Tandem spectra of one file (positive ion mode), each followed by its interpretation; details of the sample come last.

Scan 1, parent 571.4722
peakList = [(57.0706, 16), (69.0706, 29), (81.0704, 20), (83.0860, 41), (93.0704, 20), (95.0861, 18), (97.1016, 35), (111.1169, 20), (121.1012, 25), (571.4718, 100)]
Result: Tentative composition C37H63O4+. tR 382 s.
Fragment ions: 57.0706 C4H9+; 69.0706 C5H9+; 81.0704 C6H9+; 83.0860 C6H11+; 93.0704 C7H9+; 95.0861 C7H11+; 97.1016 C7H13+; 111.1169 C8H15+; 121.1012 C9H13+; 571.4718 precursor

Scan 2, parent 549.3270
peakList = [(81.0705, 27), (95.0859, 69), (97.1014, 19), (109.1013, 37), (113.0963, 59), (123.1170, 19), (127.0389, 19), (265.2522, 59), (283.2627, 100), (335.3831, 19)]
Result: Ion C27H49O11+, likely [M+H]+ of C27H48O11; structure open. Confidence 0.84. tR 383 s.
Fragment ions: 81.0705 C6H9+; 95.0859 C7H11+; 97.1014 C7H13+; 109.1013 C8H13+; 113.0963 C7H13O+; 123.1170 C9H15+; 127.0389 C6H7O3+; 265.2522 C18H33O+; 283.2627 C18H35O2+

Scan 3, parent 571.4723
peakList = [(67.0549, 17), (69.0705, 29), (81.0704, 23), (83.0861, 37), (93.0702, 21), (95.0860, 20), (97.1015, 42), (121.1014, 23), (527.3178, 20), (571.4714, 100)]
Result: Tentative composition C37H63O4+. tR 383 s.
Fragment ions: 67.0549 C5H7+; 69.0705 C5H9+; 81.0704 C6H9+; 83.0861 C6H11+; 93.0702 C7H9+; 95.0860 C7H11+; 97.1015 C7H13+; 121.1014 C9H13+; 571.4714 precursor

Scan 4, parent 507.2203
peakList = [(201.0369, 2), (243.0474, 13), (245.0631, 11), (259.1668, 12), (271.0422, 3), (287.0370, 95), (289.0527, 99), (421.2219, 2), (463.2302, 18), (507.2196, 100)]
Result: Ion C24H36NaO10+, likely [M+Na]+ of C24H36O10; structure open. Confidence 0.84. tR 383 s.
Fragment ions: 243.0474 C8H12NaO7+; 245.0631 C8H14NaO7+; 259.1668 C15H24NaO2+; 287.0370 C9H12NaO9+; 289.0527 C9H14NaO9+; 463.2302 C23H36NaO8+ (loss of CO2); 507.2196 precursor

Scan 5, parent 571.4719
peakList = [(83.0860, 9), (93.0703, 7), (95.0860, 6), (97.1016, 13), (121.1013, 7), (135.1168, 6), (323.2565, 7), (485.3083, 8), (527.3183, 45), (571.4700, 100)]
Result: The ion is C37H63O4+. Likely class: Glycerolipids. Confidence 0.95. tR 384 s.
Fragment ions: 83.0860 C6H11+; 93.0703 C7H9+; 95.0860 C7H11+; 97.1016 C7H13+; 121.1013 C9H13+; 135.1168 C10H15+; 571.4700 precursor

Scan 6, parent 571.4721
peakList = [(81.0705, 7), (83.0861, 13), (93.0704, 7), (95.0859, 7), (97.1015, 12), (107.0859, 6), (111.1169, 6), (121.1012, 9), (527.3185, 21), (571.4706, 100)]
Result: The ion is C37H63O4+. Likely class: Glycerolipids. Confidence 0.95. tR 386 s.
Fragment ions: 81.0705 C6H9+; 83.0861 C6H11+; 93.0704 C7H9+; 95.0859 C7H11+; 97.1015 C7H13+; 107.0859 C8H11+; 111.1169 C8H15+; 121.1012 C9H13+; 571.4706 precursor

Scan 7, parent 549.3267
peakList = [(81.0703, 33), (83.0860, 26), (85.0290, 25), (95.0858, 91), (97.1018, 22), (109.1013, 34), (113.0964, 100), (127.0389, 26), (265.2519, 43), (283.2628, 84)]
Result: Ion C27H49O11+, likely [M+H]+ of C27H48O11; structure open. Confidence 0.85. tR 386 s.
Fragment ions: 81.0703 C6H9+; 83.0860 C6H11+; 85.0290 C4H5O2+; 95.0858 C7H11+; 97.1018 C7H13+; 109.1013 C8H13+; 113.0964 C7H13O+; 127.0389 C6H7O3+; 265.2519 C18H33O+; 283.2628 C18H35O2+

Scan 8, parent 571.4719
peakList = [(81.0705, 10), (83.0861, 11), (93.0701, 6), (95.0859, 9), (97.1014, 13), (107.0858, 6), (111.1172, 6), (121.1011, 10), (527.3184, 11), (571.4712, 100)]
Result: Tentative composition C37H63O4+. tR 387 s.
Fragment ions: 81.0705 C6H9+; 83.0861 C6H11+; 93.0701 C7H9+; 95.0859 C7H11+; 97.1014 C7H13+; 107.0858 C8H11+; 111.1172 C8H15+; 121.1011 C9H13+; 571.4712 precursor

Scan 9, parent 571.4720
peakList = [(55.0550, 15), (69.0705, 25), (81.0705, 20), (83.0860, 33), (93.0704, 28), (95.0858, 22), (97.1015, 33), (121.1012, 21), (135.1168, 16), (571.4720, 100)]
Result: Tentative composition C37H63O4+. tR 387 s.
Fragment ions: 55.0550 C4H7+; 69.0705 C5H9+; 81.0705 C6H9+; 83.0860 C6H11+; 93.0704 C7H9+; 95.0858 C7H11+; 97.1015 C7H13+; 121.1012 C9H13+; 135.1168 C10H15+; 571.4720 precursor

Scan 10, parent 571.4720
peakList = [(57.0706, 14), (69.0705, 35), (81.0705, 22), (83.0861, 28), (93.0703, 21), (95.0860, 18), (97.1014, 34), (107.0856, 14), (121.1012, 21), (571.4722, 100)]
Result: Tentative composition C37H63O4+. tR 391 s.
Fragment ions: 57.0706 C4H9+; 69.0705 C5H9+; 81.0705 C6H9+; 83.0861 C6H11+; 93.0703 C7H9+; 95.0860 C7H11+; 97.1014 C7H13+; 107.0856 C8H11+; 121.1012 C9H13+; 571.4722 precursor

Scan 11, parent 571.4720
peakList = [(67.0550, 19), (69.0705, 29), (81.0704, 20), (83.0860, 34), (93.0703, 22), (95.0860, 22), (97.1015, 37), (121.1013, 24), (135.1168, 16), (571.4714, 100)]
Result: Tentative composition C37H63O4+. tR 391 s.
Fragment ions: 67.0550 C5H7+; 69.0705 C5H9+; 81.0704 C6H9+; 83.0860 C6H11+; 93.0703 C7H9+; 95.0860 C7H11+; 97.1015 C7H13+; 121.1013 C9H13+; 135.1168 C10H15+; 571.4714 precursor

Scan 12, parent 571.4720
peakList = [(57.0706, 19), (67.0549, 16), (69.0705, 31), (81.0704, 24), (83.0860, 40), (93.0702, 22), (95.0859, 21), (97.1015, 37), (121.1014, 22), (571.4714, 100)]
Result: Tentative composition C37H63O4+. tR 392 s.
Fragment ions: 57.0706 C4H9+; 67.0549 C5H7+; 69.0705 C5H9+; 81.0704 C6H9+; 83.0860 C6H11+; 93.0702 C7H9+; 95.0859 C7H11+; 97.1015 C7H13+; 121.1014 C9H13+; 571.4714 precursor

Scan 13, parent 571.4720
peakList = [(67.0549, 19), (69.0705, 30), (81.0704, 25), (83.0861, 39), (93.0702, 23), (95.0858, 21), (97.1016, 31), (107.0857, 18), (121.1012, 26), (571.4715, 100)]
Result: Tentative composition C37H63O4+. tR 393 s.
Fragment ions: 67.0549 C5H7+; 69.0705 C5H9+; 81.0704 C6H9+; 83.0861 C6H11+; 93.0702 C7H9+; 95.0858 C7H11+; 97.1016 C7H13+; 107.0857 C8H11+; 121.1012 C9H13+; 571.4715 precursor

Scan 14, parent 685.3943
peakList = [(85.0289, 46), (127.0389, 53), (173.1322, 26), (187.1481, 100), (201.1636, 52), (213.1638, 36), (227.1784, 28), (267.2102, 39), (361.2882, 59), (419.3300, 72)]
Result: Losses from the precursor: C12H20O10 to 361.2882. Candidate ion formulas, none certain: C39H57O10+, score 0.69. If right, neutral C39H56O10, [M+H]+. Under C39H57O10+: main product ions: 419.3300 C30H43O+, 361.2882 C27H37+, 267.2102 C20H27+, 213.1638 C16H21+, 201.1636 C15H21+, 187.1481 C14H19+, 173.1322 C13H17+, 127.0389 C6H7O3+, 85.0289 C4H5O2+. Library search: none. tR 396 s.

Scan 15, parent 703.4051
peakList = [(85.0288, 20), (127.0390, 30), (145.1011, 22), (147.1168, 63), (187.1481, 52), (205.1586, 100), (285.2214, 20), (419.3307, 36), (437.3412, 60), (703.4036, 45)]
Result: Tentative composition C39H59O11+. Confidence 0.81. tR 397 s.
Fragment ions: 85.0288 C4H5O2+; 127.0390 C6H7O3+; 145.1011 C11H13+; 147.1168 C11H15+; 187.1481 C14H19+; 205.1586 C14H21O+; 285.2214 C20H29O+; 419.3307 C30H43O+; 437.3412 C30H45O2+; 703.4036 precursor

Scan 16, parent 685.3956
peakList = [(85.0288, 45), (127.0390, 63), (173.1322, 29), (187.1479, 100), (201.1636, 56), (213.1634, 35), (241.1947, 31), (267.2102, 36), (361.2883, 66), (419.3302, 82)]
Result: Tentative composition C37H58NaO10+. This ion alone may not settle the call. Confidence 0.50. tR 397 s.
Fragment ions: 85.0288 C4H5O2+; 127.0390 C6H7O3+; 173.1322 C13H17+; 187.1479 C14H19+; 201.1636 C15H21+; 213.1634 C16H21+; 241.1947 C18H25+; 267.2102 C20H27+

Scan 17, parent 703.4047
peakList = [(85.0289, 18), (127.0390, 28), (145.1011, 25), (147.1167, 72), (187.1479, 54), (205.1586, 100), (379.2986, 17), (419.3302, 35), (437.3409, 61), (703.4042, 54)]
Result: Tentative composition C39H59O11+. Confidence 0.81. tR 398 s.
Fragment ions: 85.0289 C4H5O2+; 127.0390 C6H7O3+; 145.1011 C11H13+; 147.1167 C11H15+; 187.1479 C14H19+; 205.1586 C14H21O+; 379.2986 C27H39O+; 419.3302 C30H43O+; 437.3409 C30H45O2+; 703.4042 precursor

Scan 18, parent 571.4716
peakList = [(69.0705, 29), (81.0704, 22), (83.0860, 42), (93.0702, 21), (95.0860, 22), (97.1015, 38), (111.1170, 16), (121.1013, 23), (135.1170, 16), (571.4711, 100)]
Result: Tentative composition C37H63O4+. tR 398 s.
Fragment ions: 69.0705 C5H9+; 81.0704 C6H9+; 83.0860 C6H11+; 93.0702 C7H9+; 95.0860 C7H11+; 97.1015 C7H13+; 111.1170 C8H15+; 121.1013 C9H13+; 135.1170 C10H15+; 571.4711 precursor

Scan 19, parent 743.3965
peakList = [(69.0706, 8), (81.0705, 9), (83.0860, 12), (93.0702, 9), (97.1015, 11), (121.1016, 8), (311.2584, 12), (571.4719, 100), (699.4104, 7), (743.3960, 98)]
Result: The ion is C39H60NaO12+. This ion alone may not settle the call. tR 398 s.

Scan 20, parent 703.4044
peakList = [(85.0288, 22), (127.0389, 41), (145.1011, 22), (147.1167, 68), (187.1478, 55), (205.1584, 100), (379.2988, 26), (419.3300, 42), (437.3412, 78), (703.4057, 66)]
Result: Tentative composition C39H59O11+. Confidence 0.81. tR 399 s.
Fragment ions: 85.0288 C4H5O2+; 127.0389 C6H7O3+; 145.1011 C11H13+; 147.1167 C11H15+; 187.1478 C14H19+; 205.1584 C14H21O+; 379.2988 C27H39O+; 419.3300 C30H43O+; 437.3412 C30H45O2+; 703.4057 precursor

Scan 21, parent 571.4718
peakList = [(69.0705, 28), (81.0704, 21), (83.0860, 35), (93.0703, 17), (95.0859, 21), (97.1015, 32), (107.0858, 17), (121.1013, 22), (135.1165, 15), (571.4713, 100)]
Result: Tentative composition C37H63O4+. tR 399 s.
Fragment ions: 69.0705 C5H9+; 81.0704 C6H9+; 83.0860 C6H11+; 93.0703 C7H9+; 95.0859 C7H11+; 97.1015 C7H13+; 107.0858 C8H11+; 121.1013 C9H13+; 135.1165 C10H15+; 571.4713 precursor

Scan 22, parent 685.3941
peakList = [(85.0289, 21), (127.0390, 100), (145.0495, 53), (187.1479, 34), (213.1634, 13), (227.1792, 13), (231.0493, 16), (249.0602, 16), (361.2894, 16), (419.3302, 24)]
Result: Losses from the precursor: C12H20O10 to 361.2894. Candidate ion formulas, none certain: C39H57O10+, score 0.66; C32H62O13P+, score 0.10. If right, neutral C39H56O10, [M+H]+. Under C39H57O10+: assigned ions: 419.3302 C30H43O+, 361.2894 C27H37+, 249.0602 C9H13O8+, 231.0493 C9H11O7+, 227.1792 C17H23+, 213.1634 C16H21+, 187.1479 C14H19+, 145.0495 C6H9O4+, 127.0390 C6H7O3+, 85.0289 C4H5O2+. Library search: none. tR 399 s.

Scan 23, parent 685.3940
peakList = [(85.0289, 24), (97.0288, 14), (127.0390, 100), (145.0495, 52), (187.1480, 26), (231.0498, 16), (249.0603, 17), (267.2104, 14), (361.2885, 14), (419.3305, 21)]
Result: Losses from the precursor: C12H20O10 to 361.2885. Candidate ion formulas, none certain: C39H57O10+, score 0.69. If right, neutral C39H56O10, [M+H]+. Under C39H57O10+: main product ions: 419.3305 C30H43O+, 361.2885 C27H37+, 267.2104 C20H27+, 249.0603 C9H13O8+, 231.0498 C9H11O7+, 187.1480 C14H19+, 145.0495 C6H9O4+, 127.0390 C6H7O3+, 97.0288 C5H5O2+, 85.0289 C4H5O2+. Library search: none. tR 401 s.

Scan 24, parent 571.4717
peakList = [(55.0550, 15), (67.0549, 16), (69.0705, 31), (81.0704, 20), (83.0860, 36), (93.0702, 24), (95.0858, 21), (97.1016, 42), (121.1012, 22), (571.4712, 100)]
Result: Tentative composition C37H63O4+. tR 401 s.
Fragment ions: 55.0550 C4H7+; 67.0549 C5H7+; 69.0705 C5H9+; 81.0704 C6H9+; 83.0860 C6H11+; 93.0702 C7H9+; 95.0858 C7H11+; 97.1016 C7H13+; 121.1012 C9H13+; 571.4712 precursor

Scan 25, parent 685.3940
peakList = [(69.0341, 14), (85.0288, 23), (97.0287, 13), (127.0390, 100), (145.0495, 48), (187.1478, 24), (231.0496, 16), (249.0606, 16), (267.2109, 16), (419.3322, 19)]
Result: Candidate ion formulas, none certain: C39H57O10+, score 0.66. If right, neutral C39H56O10, [M+H]+. Under C39H57O10+: fragments: 419.3322 C30H43O+, 267.2109 C20H27+, 249.0606 C9H13O8+, 231.0496 C9H11O7+, 187.1478 C14H19+, 145.0495 C6H9O4+, 127.0390 C6H7O3+, 97.0287 C5H5O2+, 85.0288 C4H5O2+, 69.0341 C4H5O+. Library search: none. tR 402 s.

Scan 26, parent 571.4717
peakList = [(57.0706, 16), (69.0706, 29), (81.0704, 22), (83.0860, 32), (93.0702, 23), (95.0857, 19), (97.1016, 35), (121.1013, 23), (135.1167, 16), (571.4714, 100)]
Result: Tentative composition C37H63O4+. tR 402 s.
Fragment ions: 57.0706 C4H9+; 69.0706 C5H9+; 81.0704 C6H9+; 83.0860 C6H11+; 93.0702 C7H9+; 95.0857 C7H11+; 97.1016 C7H13+; 121.1013 C9H13+; 135.1167 C10H15+; 571.4714 precursor

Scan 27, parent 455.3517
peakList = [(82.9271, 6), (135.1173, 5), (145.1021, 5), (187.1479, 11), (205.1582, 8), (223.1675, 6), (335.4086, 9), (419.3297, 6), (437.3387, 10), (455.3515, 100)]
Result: The ion is C30H47O3+. tR 402 s.

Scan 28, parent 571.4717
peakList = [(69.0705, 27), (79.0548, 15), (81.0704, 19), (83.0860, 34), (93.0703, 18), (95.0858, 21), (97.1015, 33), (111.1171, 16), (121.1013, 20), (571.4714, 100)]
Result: Tentative composition C37H63O4+. tR 403 s.
Fragment ions: 69.0705 C5H9+; 79.0548 C6H7+; 81.0704 C6H9+; 83.0860 C6H11+; 93.0703 C7H9+; 95.0858 C7H11+; 97.1015 C7H13+; 111.1171 C8H15+; 121.1013 C9H13+; 571.4714 precursor

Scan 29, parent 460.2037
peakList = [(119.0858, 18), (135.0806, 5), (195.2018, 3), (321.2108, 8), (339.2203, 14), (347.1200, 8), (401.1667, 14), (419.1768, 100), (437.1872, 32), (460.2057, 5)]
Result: Low-mass fragments fit 135.0806 C9H11O+, 119.0858 C9H11+. No formula scored well. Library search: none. tR 415 s.

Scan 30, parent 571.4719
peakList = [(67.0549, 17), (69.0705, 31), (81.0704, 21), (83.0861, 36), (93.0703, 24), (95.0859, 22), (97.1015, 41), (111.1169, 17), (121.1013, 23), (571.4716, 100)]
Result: Tentative composition C37H63O4+. tR 417 s.
Fragment ions: 67.0549 C5H7+; 69.0705 C5H9+; 81.0704 C6H9+; 83.0861 C6H11+; 93.0703 C7H9+; 95.0859 C7H11+; 97.1015 C7H13+; 111.1169 C8H15+; 121.1013 C9H13+; 571.4716 precursor

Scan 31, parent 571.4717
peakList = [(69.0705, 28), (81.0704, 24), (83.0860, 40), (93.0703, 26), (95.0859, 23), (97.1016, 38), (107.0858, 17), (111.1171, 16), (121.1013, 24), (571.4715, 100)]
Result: Tentative composition C35H64NaO4+. This ion alone may not settle the call. Confidence 0.78. tR 420 s.
Fragment ions: 69.0705 C5H9+; 81.0704 C6H9+; 83.0860 C6H11+; 93.0703 C7H9+; 95.0859 C7H11+; 97.1016 C7H13+; 107.0858 C8H11+; 111.1171 C8H15+; 121.1013 C9H13+; 571.4715 precursor

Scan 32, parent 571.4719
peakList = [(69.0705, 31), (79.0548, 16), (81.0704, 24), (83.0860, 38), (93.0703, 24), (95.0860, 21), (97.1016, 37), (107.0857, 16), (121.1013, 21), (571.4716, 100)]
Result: Tentative composition C35H64NaO4+. This ion alone may not settle the call. Confidence 0.84. tR 421 s.
Fragment ions: 69.0705 C5H9+; 79.0548 C6H7+; 81.0704 C6H9+; 83.0860 C6H11+; 93.0703 C7H9+; 95.0860 C7H11+; 97.1016 C7H13+; 107.0857 C8H11+; 121.1013 C9H13+; 571.4716 precursor

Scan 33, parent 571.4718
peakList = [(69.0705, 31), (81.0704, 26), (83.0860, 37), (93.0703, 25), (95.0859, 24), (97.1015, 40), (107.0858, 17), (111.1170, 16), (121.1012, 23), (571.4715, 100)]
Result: Tentative composition C35H64NaO4+. This ion alone may not settle the call. Confidence 0.87. tR 422 s.
Fragment ions: 69.0705 C5H9+; 81.0704 C6H9+; 83.0860 C6H11+; 93.0703 C7H9+; 95.0859 C7H11+; 97.1015 C7H13+; 107.0858 C8H11+; 111.1170 C8H15+; 121.1012 C9H13+; 571.4715 precursor

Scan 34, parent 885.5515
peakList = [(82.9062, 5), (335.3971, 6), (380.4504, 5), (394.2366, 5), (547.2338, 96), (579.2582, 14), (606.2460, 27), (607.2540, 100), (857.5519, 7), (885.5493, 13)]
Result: [M+H]+ of C55H72N4O6; a weak lead is Pheophytin-b, C=Cc1c(C)c2cc3nc(c4c5[nH]c(cc6nc(cc1[nH]2)C(C=O)=C6CC)c(C)c5C(=O)C4C(=O)OC)C(CCC(=O)OCC=C(C)CCCC(C)CCCC(C)CCCC(C)C)C3C or something close to it. Likely class: Tetrapyrroles and derivatives. Confidence 0.66. tR 426 s.
Candidates for C55H72N4O6 [M+H]+, with the chance of each: 0.66 Pheophytin-b, C=Cc1c(C)c2cc3nc(c4c5[nH]c(cc6nc(cc1[nH]2)C(C=O)=C6CC)c(C)c5C(=O)C4C(=O)OC)C(CCC(=O)OCC=C(C)CCCC(C)CCCC(C)CCCC(C)C)C3C; 0.34 not listed
Fragment ions: 547.2338 C33H31N4O4+; 579.2582 C34H35N4O5+; 606.2460 C35H34N4O6+•; 607.2540 C35H35N4O6+; 885.5493 precursor

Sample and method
Species: Melissa officinalis
Mass spectrometer: Orbitrap Fusion
Sample: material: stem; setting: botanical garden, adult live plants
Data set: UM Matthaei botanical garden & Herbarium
